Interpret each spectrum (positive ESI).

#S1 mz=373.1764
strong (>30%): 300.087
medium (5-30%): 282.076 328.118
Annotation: Precursor loses C2H7N to 328.118. Tentative formulas, best first: C20H25N2O5+ (61% of fragment height). If right, neutral C20H24N2O5, [M+H]+. Under C20H25N2O5+: main product ions: 328.118 C18H18NO5+, 300.087 C16H14NO5+. Observed at 492 s.

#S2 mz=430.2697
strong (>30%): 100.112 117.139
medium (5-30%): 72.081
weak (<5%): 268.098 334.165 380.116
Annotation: Unknown. Observed at 601 s.

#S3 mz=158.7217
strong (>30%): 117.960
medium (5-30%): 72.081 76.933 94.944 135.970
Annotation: Reads as inorganic or metal-containing ion. Observed at 605 s.

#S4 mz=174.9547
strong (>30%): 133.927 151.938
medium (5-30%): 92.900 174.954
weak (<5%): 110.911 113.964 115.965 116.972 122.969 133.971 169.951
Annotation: Reads as inorganic or metal-containing ion. Observed at 855 s.

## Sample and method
Instrument: Q Exactive
Study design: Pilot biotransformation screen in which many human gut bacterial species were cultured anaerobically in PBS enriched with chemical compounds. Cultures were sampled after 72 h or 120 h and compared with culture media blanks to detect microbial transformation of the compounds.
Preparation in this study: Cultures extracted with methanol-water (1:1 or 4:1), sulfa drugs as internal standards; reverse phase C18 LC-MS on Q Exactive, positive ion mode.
This injection: run type: pooled QC; method: reverse phase C18, positive mode, Q Exactive
Data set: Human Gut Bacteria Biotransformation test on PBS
